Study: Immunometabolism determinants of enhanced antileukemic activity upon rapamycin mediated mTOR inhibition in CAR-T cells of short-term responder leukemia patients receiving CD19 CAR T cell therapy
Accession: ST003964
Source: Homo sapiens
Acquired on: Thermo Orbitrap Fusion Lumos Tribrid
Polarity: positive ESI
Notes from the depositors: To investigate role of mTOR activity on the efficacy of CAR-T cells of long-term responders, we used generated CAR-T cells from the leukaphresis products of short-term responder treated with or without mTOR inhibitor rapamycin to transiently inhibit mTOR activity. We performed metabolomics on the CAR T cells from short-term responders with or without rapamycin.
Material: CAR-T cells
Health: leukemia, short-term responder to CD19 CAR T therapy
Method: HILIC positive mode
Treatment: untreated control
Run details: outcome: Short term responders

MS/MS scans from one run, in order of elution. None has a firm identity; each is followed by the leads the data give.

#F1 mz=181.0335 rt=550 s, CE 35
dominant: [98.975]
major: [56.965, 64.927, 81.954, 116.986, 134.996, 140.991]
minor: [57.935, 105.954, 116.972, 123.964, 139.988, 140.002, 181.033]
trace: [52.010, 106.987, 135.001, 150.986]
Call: Reads as inorganic or metal-containing ion. Confidence 0.80. The spectrum may be mixed.

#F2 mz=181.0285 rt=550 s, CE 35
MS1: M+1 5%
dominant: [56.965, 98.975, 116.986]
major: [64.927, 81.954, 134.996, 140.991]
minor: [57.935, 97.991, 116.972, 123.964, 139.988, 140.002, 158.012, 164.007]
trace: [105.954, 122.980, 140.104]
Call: Reads as inorganic or metal-containing ion. Confidence 0.80.

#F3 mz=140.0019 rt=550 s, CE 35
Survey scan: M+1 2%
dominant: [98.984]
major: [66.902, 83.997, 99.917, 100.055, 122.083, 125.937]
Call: Reads as inorganic or metal-containing ion. Confidence 0.65.

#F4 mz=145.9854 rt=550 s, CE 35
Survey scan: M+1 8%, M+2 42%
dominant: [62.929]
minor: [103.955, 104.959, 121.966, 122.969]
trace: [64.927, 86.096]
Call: Reads as inorganic or metal-containing ion. Confidence 0.80.

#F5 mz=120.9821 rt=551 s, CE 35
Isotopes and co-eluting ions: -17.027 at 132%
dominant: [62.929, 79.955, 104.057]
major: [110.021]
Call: Reads as inorganic or metal-containing ion. Confidence 0.80.

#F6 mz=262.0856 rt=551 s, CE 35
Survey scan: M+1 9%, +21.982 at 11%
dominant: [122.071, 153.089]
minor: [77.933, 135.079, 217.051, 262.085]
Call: Tentative formulas, best first: C9H16N3O4S+, score 0.83. Small ions: 122.071 C6H8N3+.

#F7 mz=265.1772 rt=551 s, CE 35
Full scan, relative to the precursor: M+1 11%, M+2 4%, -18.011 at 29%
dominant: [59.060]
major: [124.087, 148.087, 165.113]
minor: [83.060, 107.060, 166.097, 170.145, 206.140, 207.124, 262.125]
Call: Tentative formulas, best first: C12H21N6O+, score 0.69. If right, neutral C12H20N6O, [M+H]+. If C12H21N6O+: fragment formulas: 207.124 C10H15N4O+, 206.140 C10H16N5+, 166.097 C8H12N3O+, 165.113 C8H13N4+, 148.087 C8H10N3+, 124.087 C6H10N3+, 107.060 C6H7N2+, 83.060 C4H7N2+, 59.060 C2H7N2+.

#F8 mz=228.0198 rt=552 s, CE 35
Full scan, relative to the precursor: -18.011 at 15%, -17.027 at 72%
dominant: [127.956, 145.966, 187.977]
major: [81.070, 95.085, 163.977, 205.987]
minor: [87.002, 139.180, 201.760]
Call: Reads as inorganic or metal-containing ion. Confidence 0.80.

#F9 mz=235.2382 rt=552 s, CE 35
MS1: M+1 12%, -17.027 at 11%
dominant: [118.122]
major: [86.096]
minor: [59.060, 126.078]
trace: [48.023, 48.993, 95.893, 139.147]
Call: Ion formula probably C12H31N2O2+. Confidence 0.58.
Annotated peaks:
  m/z 59.060 C2H7N2+
  m/z 86.096 C5H12N+
  m/z 118.122 C6H16NO+

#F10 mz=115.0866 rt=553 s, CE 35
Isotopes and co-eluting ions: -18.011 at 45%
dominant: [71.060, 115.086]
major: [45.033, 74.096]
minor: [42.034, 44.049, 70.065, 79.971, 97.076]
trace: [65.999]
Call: Ion formula C5H11N2O+; adduct and structure open. Confidence 0.99.
Annotated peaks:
  m/z 42.034 C2H4N+ loss of C3H7NO
  m/z 44.049 C2H6N+ loss of C3H5NO
  m/z 45.033 C2H5O+ loss of C3H6N2
  m/z 70.065 C4H8N+ loss of CH3NO
  m/z 71.060 C3H7N2+ loss of C2H4O
  m/z 97.076 C5H9N2+ loss of H2O
  m/z 115.086 C5H11N2O+ (precursor)
Chance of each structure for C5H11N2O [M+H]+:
  2-(4,5-dihydro-1H-imidazol-3-ium-3-yl)ethanol, OCC[N+]1=CNCC1 (50%)
  something else (50%)

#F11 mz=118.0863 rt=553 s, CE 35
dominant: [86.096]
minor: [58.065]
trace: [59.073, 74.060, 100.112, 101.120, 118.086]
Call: Ion formula C5H12NO2+; adduct and structure open. The spectrum may be mixed.

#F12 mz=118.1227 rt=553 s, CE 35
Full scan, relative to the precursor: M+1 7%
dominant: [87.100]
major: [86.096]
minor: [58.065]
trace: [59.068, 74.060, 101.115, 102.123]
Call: Ion formula probably C6H16NO+. Much of the strong signal is not assigned to this ion.

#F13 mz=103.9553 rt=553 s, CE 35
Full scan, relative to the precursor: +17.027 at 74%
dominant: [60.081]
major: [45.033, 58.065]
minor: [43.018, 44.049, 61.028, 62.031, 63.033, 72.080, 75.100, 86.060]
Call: No confident match or formula.

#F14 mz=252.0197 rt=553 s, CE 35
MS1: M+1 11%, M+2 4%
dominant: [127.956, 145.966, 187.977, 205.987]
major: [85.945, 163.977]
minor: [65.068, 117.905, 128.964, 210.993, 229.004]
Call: Reads as inorganic or metal-containing ion. Confidence 0.80.

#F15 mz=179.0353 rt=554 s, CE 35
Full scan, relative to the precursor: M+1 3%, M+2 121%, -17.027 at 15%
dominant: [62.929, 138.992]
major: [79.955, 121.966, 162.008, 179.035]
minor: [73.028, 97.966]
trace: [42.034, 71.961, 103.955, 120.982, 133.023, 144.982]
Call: Mass differences fit NH3 to 162.008. Small ions: 73.028 C3H5O2+.

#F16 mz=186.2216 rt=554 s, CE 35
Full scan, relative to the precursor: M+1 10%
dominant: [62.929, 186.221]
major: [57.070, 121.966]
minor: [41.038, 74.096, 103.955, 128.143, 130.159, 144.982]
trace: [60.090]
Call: Ion formula C12H28N+; adduct and structure open. Much of the strong signal is not assigned to this ion.

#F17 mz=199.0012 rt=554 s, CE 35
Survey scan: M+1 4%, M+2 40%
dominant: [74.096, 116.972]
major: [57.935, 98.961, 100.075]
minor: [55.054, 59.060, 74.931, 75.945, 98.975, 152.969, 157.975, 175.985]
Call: Reads as inorganic or metal-containing ion. Confidence 0.80.

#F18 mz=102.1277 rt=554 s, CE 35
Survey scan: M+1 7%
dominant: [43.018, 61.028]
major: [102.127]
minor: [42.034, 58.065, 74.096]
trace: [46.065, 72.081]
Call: Ion formula C6H16N+; adduct and structure open. Much of the strong signal is not assigned to this ion.

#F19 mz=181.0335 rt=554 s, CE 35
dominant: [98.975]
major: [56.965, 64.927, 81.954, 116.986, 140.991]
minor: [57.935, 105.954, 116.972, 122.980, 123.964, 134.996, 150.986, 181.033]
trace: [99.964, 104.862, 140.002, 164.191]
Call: Reads as inorganic or metal-containing ion. Confidence 0.80. The spectrum may be mixed.

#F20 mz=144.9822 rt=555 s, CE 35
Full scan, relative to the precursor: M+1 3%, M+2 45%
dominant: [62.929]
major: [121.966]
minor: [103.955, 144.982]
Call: Reads as inorganic or metal-containing ion. Confidence 0.80.

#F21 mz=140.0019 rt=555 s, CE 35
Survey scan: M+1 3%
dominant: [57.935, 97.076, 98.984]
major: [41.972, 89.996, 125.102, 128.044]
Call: Reads as inorganic or metal-containing ion. A better scan would help confirm this. Confidence 0.78.

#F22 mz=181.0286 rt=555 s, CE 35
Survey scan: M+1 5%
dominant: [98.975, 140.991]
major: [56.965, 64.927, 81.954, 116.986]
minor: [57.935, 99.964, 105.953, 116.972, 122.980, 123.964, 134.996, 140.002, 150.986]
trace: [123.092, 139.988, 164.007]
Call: Reads as inorganic or metal-containing ion. Confidence 0.80.

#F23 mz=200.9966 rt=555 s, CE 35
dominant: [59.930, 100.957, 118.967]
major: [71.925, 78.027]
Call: Reads as inorganic or metal-containing ion. A better scan would help confirm this. Confidence 0.78.

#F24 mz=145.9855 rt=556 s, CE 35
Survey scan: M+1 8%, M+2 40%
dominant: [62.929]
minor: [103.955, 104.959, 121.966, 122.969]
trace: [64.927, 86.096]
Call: Reads as inorganic or metal-containing ion. Confidence 0.80.

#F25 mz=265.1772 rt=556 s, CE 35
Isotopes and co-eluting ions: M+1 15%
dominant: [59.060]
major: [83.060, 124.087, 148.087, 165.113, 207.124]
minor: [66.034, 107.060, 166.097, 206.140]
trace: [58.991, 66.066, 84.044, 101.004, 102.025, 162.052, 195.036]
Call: Tentative formulas, best first: C12H21N6O+, score 0.73. If right, neutral C12H20N6O, [M+H]+. If C12H21N6O+: assigned ions: 207.124 C10H15N4O+, 206.140 C10H16N5+, 166.097 C8H12N3O+, 165.113 C8H13N4+, 148.087 C8H10N3+, 124.087 C6H10N3+, 107.060 C6H7N2+, 83.060 C4H7N2+, 66.034 C4H4N+, 59.060 C2H7N2+.
